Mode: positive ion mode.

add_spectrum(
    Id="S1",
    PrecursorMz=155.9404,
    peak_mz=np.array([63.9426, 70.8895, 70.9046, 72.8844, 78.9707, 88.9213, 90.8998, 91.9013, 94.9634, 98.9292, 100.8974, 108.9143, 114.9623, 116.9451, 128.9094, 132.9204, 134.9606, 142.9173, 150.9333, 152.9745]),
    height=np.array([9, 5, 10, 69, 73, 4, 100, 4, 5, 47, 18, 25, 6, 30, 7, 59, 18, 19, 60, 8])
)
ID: Likely inorganic or metal-containing ion. Retention 0.0 min.

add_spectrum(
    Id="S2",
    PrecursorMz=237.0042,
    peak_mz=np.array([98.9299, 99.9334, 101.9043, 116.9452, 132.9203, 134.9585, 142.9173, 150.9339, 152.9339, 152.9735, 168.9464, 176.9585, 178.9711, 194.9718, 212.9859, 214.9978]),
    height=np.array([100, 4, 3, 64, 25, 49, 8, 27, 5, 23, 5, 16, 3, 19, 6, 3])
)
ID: Likely inorganic or metal-containing ion. Retention 0.1 min.

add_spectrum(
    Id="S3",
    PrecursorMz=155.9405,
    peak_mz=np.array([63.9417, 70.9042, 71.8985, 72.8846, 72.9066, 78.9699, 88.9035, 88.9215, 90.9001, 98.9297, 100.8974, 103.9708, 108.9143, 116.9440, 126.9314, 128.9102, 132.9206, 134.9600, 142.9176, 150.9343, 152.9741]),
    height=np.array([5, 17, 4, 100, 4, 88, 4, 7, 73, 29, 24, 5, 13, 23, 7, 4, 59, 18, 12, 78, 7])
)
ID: Likely inorganic or metal-containing ion. Retention 0.1 min.

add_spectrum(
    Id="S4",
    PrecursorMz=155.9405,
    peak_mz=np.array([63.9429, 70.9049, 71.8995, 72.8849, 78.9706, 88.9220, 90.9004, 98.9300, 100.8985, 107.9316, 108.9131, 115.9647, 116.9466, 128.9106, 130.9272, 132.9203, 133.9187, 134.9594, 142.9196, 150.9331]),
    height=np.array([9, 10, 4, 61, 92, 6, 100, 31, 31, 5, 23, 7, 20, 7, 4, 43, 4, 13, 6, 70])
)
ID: Likely inorganic or metal-containing ion. Retention 0.1 min.

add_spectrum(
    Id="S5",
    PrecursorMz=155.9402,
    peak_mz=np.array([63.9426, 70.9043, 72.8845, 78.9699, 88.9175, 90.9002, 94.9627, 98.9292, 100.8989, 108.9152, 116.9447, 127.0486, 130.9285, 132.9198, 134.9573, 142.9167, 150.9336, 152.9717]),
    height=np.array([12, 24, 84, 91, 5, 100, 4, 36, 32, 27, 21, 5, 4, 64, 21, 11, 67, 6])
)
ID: Likely inorganic or metal-containing ion. Retention 0.1 min.

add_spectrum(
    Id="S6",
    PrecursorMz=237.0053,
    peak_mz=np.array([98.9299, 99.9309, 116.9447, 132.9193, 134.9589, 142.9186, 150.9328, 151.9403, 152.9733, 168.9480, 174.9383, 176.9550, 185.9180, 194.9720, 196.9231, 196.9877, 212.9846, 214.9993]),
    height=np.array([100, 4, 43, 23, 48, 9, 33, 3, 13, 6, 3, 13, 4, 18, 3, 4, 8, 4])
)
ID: Likely inorganic or metal-containing ion. Retention 0.2 min.

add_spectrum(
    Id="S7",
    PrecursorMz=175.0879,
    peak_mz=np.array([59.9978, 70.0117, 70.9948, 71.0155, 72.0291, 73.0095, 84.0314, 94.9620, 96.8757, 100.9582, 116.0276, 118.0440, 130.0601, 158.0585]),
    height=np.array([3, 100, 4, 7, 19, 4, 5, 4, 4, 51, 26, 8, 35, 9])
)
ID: Likely inorganic or metal-containing ion. This scan alone may not settle the call. Retention 0.3 min.

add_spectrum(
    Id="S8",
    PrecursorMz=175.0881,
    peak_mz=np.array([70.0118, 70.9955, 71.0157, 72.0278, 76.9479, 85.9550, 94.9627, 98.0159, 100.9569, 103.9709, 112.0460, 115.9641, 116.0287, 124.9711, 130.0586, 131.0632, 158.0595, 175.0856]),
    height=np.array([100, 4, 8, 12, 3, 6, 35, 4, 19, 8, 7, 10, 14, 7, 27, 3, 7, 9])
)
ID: Likely inorganic or metal-containing ion. This scan alone may not settle the call. Retention 0.3 min.

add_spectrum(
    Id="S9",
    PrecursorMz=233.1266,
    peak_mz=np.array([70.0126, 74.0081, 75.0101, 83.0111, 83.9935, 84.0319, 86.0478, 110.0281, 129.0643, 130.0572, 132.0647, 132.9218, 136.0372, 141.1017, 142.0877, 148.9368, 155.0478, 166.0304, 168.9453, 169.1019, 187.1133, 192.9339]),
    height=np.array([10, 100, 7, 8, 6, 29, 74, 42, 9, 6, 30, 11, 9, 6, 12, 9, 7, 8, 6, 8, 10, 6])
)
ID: No confident match or formula. Retention 0.6 min.

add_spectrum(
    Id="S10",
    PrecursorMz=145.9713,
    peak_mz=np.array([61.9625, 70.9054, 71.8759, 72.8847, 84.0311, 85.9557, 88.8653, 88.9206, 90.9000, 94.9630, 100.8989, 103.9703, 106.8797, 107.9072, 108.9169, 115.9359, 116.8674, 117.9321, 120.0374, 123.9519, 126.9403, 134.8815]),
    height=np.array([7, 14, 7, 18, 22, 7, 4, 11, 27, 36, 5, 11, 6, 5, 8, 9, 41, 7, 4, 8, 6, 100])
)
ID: Likely inorganic or metal-containing ion. Retention 0.6 min.

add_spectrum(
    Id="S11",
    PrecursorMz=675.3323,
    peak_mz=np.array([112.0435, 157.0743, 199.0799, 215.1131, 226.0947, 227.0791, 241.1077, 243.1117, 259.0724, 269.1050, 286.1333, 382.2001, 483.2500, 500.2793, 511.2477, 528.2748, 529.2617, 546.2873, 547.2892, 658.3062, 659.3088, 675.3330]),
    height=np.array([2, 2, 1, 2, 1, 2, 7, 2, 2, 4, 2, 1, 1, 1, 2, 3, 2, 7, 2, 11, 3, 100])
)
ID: Neutral losses: NH3 to 658.3062, C5H7NO3 to 546.2873. Retention 0.7 min.

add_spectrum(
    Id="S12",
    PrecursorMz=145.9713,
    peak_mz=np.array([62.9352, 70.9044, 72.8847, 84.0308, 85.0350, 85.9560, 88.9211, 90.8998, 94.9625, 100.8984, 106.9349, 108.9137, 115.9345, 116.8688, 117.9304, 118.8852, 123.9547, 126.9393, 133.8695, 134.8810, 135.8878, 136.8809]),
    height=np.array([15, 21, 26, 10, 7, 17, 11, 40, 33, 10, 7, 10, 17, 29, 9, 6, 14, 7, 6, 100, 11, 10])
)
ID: Likely inorganic or metal-containing ion. Retention 0.7 min.

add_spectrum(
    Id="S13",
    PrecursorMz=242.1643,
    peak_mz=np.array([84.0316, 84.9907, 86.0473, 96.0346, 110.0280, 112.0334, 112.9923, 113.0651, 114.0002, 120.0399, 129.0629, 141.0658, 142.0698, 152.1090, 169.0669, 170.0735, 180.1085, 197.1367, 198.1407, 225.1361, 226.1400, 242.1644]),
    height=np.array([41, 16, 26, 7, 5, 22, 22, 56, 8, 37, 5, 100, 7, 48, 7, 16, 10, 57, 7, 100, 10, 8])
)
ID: Neutral losses: NH3 to 225.1361. Retention 0.7 min.

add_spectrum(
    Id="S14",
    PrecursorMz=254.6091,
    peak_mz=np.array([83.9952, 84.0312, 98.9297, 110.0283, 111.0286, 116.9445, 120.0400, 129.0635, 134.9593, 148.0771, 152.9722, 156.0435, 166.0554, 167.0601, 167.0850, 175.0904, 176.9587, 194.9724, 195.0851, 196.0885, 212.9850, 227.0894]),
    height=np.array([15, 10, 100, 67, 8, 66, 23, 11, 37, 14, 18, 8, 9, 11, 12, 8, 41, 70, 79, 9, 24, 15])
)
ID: Likely inorganic or metal-containing ion. This scan alone may not settle the call. Retention 0.7 min.

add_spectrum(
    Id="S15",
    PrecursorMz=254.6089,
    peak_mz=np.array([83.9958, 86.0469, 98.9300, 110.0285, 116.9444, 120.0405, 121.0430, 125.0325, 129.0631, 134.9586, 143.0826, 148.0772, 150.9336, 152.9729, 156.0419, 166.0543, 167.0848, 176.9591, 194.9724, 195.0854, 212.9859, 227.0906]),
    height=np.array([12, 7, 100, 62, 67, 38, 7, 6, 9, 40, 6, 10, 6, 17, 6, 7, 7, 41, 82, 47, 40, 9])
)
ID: Likely inorganic or metal-containing ion. This scan alone may not settle the call. Retention 0.8 min.

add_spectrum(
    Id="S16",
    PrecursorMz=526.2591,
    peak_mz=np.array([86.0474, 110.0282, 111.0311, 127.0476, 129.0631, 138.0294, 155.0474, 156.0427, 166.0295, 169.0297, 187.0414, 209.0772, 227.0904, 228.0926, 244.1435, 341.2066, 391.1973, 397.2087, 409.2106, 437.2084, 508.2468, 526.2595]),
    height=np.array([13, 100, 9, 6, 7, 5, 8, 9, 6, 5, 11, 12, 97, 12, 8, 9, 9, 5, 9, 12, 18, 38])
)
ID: Neutral losses: H2O to 508.2468. Retention 0.8 min.

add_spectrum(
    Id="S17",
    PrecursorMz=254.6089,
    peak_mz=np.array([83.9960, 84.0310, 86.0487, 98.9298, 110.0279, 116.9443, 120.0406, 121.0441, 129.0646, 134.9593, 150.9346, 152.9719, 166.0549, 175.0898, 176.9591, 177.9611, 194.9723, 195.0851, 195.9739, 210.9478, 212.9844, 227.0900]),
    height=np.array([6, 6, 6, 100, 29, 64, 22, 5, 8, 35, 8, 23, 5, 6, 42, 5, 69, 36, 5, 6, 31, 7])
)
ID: Likely inorganic or metal-containing ion. This scan alone may not settle the call. Retention 0.8 min.

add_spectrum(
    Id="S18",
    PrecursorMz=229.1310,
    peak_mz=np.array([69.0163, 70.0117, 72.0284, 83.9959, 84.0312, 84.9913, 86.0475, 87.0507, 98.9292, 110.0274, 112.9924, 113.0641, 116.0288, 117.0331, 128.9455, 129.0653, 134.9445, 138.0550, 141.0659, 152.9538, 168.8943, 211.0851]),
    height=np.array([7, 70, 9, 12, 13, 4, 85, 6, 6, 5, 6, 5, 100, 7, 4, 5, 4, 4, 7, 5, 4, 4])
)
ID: Unassigned. Retention 0.9 min.

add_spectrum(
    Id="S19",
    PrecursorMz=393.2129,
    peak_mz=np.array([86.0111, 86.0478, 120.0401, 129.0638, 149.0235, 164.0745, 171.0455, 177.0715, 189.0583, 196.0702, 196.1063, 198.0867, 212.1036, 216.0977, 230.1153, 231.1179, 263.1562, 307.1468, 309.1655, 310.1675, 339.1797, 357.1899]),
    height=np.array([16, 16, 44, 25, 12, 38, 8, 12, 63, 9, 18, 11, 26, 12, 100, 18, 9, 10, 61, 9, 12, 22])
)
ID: Neutral losses: 2 H2O to 357.1899, 3 H2O to 339.1797. Retention 1.1 min.

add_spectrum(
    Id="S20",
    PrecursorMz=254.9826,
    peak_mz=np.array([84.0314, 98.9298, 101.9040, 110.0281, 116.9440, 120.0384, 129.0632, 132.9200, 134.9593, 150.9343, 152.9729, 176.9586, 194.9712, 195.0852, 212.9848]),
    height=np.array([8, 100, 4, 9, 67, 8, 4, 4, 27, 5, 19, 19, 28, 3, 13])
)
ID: Likely inorganic or metal-containing ion. Retention 1.2 min.

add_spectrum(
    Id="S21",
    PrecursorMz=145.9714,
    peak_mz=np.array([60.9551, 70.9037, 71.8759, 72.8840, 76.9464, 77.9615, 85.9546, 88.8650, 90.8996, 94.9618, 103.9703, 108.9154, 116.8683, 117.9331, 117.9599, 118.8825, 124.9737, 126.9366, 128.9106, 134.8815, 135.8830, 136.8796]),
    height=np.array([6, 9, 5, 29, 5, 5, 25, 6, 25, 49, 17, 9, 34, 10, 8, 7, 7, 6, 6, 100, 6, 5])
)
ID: Likely inorganic or metal-containing ion. Retention 1.2 min.

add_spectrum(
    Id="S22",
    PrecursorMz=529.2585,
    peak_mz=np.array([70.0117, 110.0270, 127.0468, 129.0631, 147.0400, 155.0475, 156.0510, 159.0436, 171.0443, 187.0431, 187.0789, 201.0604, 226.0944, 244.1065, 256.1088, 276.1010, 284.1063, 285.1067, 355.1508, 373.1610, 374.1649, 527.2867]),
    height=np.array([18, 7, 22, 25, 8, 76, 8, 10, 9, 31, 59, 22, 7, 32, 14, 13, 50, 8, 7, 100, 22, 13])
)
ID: Unassigned. Retention 1.2 min.

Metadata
Mass spectrometer: impact HD
Study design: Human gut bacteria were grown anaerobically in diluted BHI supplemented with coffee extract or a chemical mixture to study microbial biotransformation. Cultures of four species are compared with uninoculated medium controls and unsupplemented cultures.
Treatment: coffee extract
Time: 48 h
Setting: anaerobic
Medium: diluted BHI
Run type: medium control
Extract: 50% methanol-water
Project: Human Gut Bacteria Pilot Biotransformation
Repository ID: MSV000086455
